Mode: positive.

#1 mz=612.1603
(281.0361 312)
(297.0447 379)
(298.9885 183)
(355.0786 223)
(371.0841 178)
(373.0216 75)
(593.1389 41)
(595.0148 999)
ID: Reads as siloxane background ion. This scan alone may not settle the call. RT 46.2 min.

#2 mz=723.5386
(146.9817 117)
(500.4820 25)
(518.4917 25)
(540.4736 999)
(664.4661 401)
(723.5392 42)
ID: Tentatively the lipid SM 34:2;O2 (C39H77N2O6P, [M+Na]+). RT 46.0 min.
Annotated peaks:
723.5392 C39H77N2NaO6P+ (precursor)
664.4661 C36H68NNaO6P+ (loss of C3H9N)
540.4736 C34H63NNaO2+
146.9817 C2H5NaO4P+

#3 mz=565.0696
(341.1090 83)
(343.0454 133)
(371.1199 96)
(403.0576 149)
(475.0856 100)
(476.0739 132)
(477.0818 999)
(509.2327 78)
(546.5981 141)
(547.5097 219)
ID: Reads as siloxane background ion. This scan alone may not settle the call. RT 45.2 min.

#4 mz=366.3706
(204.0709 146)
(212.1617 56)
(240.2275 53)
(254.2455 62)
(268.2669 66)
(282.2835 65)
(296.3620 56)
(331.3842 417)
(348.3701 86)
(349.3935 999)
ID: Ion formula C24H48NO+; adduct and structure open. This scan alone may not settle the call. Some main peaks are unassigned, so the spectrum may be mixed. RT 46.9 min.

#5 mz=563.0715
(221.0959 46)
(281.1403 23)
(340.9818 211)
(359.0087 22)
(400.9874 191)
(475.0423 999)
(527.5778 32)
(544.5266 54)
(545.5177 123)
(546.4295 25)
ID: Reads as siloxane background ion. This scan alone may not settle the call. RT 45.1 min.

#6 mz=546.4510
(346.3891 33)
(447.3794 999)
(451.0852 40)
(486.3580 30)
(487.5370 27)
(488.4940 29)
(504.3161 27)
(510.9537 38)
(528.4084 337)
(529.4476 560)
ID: Tentative composition C34H60NO4+. This scan alone may not settle the call. RT 45.0 min.

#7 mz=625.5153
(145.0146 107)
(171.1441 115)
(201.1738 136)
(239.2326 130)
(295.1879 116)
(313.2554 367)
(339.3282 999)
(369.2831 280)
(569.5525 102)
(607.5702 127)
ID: Ion formula C41H69O4+; adduct and structure open. This scan alone may not settle the call. RT 45.3 min.

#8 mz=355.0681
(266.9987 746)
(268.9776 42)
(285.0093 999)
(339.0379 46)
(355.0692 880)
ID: Reads as siloxane background ion. RT 46.1 min.

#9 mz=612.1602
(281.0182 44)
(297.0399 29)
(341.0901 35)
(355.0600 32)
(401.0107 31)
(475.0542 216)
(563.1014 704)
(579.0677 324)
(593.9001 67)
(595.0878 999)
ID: Reads as siloxane background ion. This scan alone may not settle the call. RT 45.1 min.

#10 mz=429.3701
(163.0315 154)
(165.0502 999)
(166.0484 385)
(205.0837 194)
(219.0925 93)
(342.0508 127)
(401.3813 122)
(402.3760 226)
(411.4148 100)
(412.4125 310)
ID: Ion formula C29H49O2+; adduct and structure open. This scan alone may not settle the call. Some main peaks are unassigned, so the spectrum may be mixed. RT 46.8 min.

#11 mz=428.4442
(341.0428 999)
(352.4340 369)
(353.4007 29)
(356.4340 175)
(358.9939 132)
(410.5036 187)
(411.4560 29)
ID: Tentative composition C27H58NO2+. This scan alone may not settle the call. RT 46.2 min.

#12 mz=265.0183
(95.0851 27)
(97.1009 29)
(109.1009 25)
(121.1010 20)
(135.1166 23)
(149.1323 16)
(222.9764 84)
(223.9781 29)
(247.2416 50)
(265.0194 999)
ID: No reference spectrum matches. No formula scored well. RT 46.3 min.

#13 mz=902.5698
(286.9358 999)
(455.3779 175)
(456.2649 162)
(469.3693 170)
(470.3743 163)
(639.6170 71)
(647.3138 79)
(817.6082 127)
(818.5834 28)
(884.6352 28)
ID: Ion formula C47H85NO13P+; adduct and structure open. This ion alone may not settle the call. Some main peaks are unassigned, so the spectrum may be mixed. RT 45.4 min.

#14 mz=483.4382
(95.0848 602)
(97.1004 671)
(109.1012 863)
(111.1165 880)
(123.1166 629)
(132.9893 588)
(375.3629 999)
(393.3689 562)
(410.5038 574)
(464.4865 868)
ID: Tentative composition C30H59O4+. RT 45.3 min.

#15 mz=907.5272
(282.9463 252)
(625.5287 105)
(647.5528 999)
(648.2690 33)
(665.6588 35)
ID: C47H81NaO13P+; most likely C47H81O13P as [M+Na]+. No structure assigned. Likely class: Glycerophospholipids. This scan alone may not settle the call. RT 45.5 min.
Annotated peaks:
282.9463 C4H5NaO11P+

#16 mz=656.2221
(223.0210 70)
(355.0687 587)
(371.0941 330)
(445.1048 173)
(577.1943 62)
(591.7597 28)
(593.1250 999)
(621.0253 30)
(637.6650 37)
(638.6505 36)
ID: Reads as siloxane background ion. This scan alone may not settle the call. RT 46.7 min.

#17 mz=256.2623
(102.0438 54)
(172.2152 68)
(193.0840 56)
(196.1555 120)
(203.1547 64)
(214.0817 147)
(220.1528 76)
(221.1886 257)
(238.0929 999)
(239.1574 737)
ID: Tentative composition C16H34NO+. Some main peaks are unassigned, so the spectrum may be mixed. RT 44.9 min.

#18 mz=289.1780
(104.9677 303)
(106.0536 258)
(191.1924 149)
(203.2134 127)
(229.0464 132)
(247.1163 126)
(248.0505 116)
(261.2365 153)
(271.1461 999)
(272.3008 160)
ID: Tentative composition C18H25O3+. This scan alone may not settle the call. Some main peaks are unassigned, so the spectrum may be mixed. RT 45.4 min.

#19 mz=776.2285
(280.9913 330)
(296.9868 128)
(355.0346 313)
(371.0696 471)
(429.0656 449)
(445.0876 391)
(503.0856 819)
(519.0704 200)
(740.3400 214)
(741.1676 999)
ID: Reads as siloxane background ion. This scan alone may not settle the call. RT 45.9 min.

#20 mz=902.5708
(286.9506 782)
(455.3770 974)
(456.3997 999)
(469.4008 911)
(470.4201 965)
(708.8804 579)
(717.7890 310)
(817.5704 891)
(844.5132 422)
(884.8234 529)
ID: Tentative composition C47H85NO13P+. This ion alone may not settle the call. RT 46.4 min.

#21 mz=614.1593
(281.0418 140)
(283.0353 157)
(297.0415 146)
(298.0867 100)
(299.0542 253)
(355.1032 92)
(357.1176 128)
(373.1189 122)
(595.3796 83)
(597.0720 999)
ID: Reads as siloxane background ion. This scan alone may not settle the call. RT 46.2 min.

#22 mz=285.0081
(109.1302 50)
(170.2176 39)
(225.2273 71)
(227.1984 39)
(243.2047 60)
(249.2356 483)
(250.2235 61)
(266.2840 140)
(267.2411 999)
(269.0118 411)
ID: Reads as siloxane background ion. This scan alone may not settle the call. RT 46.4 min.

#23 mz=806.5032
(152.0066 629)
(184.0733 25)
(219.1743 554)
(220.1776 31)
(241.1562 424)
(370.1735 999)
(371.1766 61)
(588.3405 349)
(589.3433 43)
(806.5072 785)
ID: [M+Na]+ of C48H69N3O6; a weak lead is CC(C)Cc1cc(Cn2c(=O)n(Cc3cc(CC(C)C)c(O)c(C(C)(C)C)c3)c(=O)n(Cc3cc(CC(C)C)c(O)c(C(C)(C)C)c3)c2=O)cc(C(C)(C)C)c1O or something close to it. Likely class: Benzene and substituted derivatives. RT 45.8 min.
Possible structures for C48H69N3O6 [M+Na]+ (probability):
Irganox 3114, CC(C)(C)c1cc(Cn2c(=O)n(Cc3cc(C(C)(C)C)c(O)c(C(C)(C)C)c3)c(=O)n(Cc3cc(C(C)(C)C)c(O)c(C(C)(C)C)c3)c2=O)cc(C(C)(C)C)c1O 30%
CC(C)Cc1cc(Cn2c(=O)n(Cc3cc(CC(C)C)c(O)c(C(C)(C)C)c3)c(=O)n(Cc3cc(CC(C)C)c(O)c(C(C)(C)C)c3)c2=O)cc(C(C)(C)C)c1O 3%
something else 67%
Annotated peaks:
806.5072 C48H69N3NaO6+ (precursor)
370.1735 C18H25N3NaO4+
241.1562 C15H22NaO+
219.1743 C15H23O+
152.0066 C3H3N3NaO3+

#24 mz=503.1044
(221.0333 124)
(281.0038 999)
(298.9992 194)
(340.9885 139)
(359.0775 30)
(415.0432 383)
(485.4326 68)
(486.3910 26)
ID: Reads as siloxane background ion. This scan alone may not settle the call. RT 46.2 min.

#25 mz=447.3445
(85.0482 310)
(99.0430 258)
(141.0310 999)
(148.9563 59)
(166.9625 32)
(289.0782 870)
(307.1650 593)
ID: Ion formula C28H47O4+; adduct and structure open. This scan alone may not settle the call. Some main peaks are unassigned, so the spectrum may be mixed. RT 45.6 min.

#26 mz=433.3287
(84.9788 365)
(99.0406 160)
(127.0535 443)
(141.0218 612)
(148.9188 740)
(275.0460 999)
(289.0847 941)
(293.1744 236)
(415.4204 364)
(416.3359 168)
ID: Tentative composition C27H45O4+. The call may need more than this one scan. Some main peaks are unassigned, so the spectrum may be mixed. RT 45.7 min.

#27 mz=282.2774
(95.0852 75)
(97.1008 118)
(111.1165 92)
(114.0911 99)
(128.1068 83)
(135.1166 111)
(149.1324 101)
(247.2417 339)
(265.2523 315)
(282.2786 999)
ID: Tentatively the lipid FA 18:1 amide (C18H35NO, [M+H]+). RT 45.3 min.
Annotated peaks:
282.2786 C18H36NO+ (precursor)
265.2523 C18H33O+ (loss of NH3)
247.2417 C18H31+ (loss of H2O + NH3)
149.1324 C11H17+
135.1166 C10H15+
128.1068 C7H14NO+
114.0911 C6H12NO+
111.1165 C8H15+
97.1008 C7H13+
95.0852 C7H11+

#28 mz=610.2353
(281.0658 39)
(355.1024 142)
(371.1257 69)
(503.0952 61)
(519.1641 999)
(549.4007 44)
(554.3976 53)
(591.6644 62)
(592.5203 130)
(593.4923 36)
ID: Reads as siloxane background ion. This scan alone may not settle the call. RT 46.6 min.

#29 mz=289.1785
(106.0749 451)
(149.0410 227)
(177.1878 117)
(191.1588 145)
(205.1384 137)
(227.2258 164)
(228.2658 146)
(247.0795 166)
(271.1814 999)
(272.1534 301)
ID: Tentative composition C18H25O3+. This scan alone may not settle the call. Some main peaks are unassigned, so the spectrum may be mixed. RT 46.6 min.

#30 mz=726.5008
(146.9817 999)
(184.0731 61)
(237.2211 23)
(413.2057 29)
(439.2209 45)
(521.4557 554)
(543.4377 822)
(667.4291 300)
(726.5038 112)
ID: C38H74NNaO8P+; most likely C38H74NO8P as [M+Na]+. No structure assigned. Likely class: Glycerophospholipids. RT 46.7 min.
Annotated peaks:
726.5038 C38H74NNaO8P+ (precursor)
667.4291 C35H65NaO8P+ (loss of C3H9N)
439.2209 C21H37NaO6P+
146.9817 C2H5NaO4P+

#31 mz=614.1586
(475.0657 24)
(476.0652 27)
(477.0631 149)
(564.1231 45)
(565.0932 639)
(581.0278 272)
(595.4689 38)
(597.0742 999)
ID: Reads as siloxane background ion. This scan alone may not settle the call. RT 45.1 min.

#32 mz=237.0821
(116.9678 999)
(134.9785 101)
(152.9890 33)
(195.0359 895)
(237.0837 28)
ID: Reads as calcium adduct ion (CaC8H21O3S+). RT 46.4 min.

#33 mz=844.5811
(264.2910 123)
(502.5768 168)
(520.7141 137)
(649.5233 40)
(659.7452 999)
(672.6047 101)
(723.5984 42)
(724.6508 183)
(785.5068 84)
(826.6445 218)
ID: Tentative composition C49H83NO8P+. This scan alone may not settle the call. Some main peaks are unassigned, so the spectrum may be mixed. RT 45.8 min.

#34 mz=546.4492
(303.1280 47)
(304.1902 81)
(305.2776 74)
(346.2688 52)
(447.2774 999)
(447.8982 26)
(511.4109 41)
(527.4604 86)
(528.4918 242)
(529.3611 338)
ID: Tentative composition C34H60NO4+. This scan alone may not settle the call. Some main peaks are unassigned, so the spectrum may be mixed. RT 46.5 min.

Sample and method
Sample origin: Homo sapiens
Instrument: LTQ Orbitrap Velos
Study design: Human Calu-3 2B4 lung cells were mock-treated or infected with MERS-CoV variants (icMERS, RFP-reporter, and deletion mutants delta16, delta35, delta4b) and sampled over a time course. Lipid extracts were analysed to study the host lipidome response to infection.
Treatment: mock infection
Material: Calu-3 2B4 cells
Method: lipidomics, positive mode
Time: 18 hours
Study: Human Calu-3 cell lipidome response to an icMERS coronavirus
